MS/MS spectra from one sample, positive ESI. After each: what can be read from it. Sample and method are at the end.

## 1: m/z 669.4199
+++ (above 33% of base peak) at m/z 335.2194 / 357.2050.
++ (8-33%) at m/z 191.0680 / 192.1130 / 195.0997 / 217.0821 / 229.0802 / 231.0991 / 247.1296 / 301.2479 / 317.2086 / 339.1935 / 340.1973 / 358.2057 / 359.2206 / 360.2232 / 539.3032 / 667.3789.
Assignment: Ion formula probably C34H62NaO11+. Another ion of the same compound would help confirm this. Eluted at 368 s.
Annotated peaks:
301.2479 C19H34NaO+
247.1296 C13H20NaO3+
217.0821 C11H14NaO3+

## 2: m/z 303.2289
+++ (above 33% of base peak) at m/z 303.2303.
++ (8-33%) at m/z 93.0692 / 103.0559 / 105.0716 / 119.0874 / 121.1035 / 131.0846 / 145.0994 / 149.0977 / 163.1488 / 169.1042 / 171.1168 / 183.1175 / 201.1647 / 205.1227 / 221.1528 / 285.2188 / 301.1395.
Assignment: Ion formula probably C20H31O2+. Eluted at 405 s.

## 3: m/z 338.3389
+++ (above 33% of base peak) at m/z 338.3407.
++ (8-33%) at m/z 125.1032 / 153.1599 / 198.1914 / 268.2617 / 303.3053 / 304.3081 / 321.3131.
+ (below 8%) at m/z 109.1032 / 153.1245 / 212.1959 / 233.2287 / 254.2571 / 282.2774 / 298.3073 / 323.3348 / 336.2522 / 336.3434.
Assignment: Ion formula probably C22H44NO+. This scan alone may not settle the call. Eluted at 614 s.

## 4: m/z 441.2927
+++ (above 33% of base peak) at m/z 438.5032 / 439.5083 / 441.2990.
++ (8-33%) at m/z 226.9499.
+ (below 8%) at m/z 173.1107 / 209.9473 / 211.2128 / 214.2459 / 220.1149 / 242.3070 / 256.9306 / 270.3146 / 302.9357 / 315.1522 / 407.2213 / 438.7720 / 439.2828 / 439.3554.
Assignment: Ion formula probably C26H42NaO4+. Some main peaks are unassigned, so the spectrum may be mixed. Eluted at 648 s.

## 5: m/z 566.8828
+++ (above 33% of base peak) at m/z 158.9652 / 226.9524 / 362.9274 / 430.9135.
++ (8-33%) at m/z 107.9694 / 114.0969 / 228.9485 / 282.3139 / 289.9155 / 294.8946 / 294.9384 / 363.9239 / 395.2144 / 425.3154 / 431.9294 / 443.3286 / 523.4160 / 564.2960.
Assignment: Reads as inorganic or metal-containing ion. This scan alone may not settle the call. Eluted at 655 s.

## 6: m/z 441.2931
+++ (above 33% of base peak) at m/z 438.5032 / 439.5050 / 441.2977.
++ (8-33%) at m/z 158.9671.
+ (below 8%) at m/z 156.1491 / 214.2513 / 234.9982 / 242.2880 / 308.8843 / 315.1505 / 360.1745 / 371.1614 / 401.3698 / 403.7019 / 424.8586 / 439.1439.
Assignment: Ion formula probably C26H42NaO4+. Some main peaks are unassigned, so the spectrum may be mixed. Eluted at 681 s.

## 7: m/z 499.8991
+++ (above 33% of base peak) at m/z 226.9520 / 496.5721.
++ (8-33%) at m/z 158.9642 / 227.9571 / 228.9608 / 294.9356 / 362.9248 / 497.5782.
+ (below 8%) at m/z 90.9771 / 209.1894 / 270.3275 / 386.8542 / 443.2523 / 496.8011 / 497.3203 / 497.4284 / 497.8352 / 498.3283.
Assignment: Reads as inorganic or metal-containing ion. Eluted at 708 s.

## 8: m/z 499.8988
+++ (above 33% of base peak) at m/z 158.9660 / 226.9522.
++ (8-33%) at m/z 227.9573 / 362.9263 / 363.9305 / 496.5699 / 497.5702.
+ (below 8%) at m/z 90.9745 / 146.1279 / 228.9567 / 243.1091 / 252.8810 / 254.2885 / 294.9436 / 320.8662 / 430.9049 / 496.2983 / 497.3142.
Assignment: Reads as inorganic or metal-containing ion. Eluted at 712 s.

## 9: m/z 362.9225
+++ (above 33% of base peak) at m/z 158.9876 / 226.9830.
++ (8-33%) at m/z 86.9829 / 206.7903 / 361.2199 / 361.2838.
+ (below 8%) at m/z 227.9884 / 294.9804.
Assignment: Reads as inorganic or metal-containing ion. Eluted at 726 s.

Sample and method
Species: Cyanobacteria
Acquired on: maXis
Preparation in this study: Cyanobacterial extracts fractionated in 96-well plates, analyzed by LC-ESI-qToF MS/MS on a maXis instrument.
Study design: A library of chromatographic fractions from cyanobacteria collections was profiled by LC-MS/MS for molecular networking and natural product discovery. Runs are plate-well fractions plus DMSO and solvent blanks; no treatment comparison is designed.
Run details: method: LC-ESI-qToF MS/MS, maXis
Study: Cyanobacteria
Accession: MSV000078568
